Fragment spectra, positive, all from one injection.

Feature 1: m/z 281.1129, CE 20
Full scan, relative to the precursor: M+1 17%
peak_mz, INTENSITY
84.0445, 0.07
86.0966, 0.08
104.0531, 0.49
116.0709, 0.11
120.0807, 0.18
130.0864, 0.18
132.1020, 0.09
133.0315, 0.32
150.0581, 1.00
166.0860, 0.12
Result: Best ion formula, uncertain: C13H17N2O5+. This spectrum alone may not be enough to confirm it. Some main peaks are unassigned, so the spectrum may be mixed. RT 9.2 min.

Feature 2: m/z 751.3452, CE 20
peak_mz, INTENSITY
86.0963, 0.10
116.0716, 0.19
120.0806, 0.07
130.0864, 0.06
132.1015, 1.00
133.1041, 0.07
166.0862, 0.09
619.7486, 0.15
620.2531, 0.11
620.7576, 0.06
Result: Low-mass fragments fit 116.0716 C5H10NO2+, 86.0963 C5H12N+. No formula scored well. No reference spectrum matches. The spectrum may be mixed. RT 9.3 min.

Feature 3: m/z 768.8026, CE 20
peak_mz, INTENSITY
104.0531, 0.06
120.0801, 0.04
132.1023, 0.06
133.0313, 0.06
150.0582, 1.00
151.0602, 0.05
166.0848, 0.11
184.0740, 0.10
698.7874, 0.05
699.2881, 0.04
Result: Reads as multiply charged ion. Another ion of the same compound would help confirm this. The spectrum may be mixed. RT 9.3 min.

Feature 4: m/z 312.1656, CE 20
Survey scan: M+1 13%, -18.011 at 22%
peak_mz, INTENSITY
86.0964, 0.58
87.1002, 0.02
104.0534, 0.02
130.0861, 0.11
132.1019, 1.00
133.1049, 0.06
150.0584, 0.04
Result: Losses from the precursor: C6H12O6 to 132.1019. Low-mass fragments fit 86.0964 C5H12N+. Often a marker: 86.0964 (leucine or isoleucine immonium); isomers are possible. Formula candidates: C12H26NO8+ (score 0.49, explains 73%). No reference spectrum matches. RT 9.3 min.

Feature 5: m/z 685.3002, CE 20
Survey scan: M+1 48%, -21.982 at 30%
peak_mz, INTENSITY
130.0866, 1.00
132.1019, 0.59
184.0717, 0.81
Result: Reads as multiply charged ion. Another ion of the same compound would help confirm this. RT 9.3 min.

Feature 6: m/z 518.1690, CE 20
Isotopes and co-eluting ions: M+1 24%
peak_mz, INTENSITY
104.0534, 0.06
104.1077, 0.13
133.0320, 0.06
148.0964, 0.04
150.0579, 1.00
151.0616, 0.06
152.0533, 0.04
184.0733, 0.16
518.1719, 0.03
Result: Low-mass fragments fit 104.1077 C5H14NO+. Formula candidates: C22H32NO11S+ (score 0.15, explains 100%). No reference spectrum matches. RT 9.3 min.

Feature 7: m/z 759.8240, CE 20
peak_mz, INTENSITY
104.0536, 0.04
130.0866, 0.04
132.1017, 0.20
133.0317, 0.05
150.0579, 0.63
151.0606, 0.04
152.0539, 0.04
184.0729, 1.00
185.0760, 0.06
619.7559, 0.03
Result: Reads as multiply charged ion. Another ion of the same compound would help confirm this. The spectrum may be mixed. RT 9.3 min.

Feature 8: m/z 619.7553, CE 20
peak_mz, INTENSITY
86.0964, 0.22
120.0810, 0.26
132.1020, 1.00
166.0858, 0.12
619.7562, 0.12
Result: Reads as multiply charged ion. Another ion of the same compound would help confirm this. The spectrum may be mixed. RT 9.3 min.

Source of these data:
Organism or sample type: Homo sapiens
Instrument: Bruker Impact II QqTOF
This injection: material: serum; method: HILIC; SeQuant ZIC-pHILIC Column; Bruker Impact II QqTOF; clinical group: compensated NAFLD-related cirrhosis; chromatography: HILIC; SeQuant ZIC-pHILIC Column
Data set: Cirrhosis-related metabolomics study
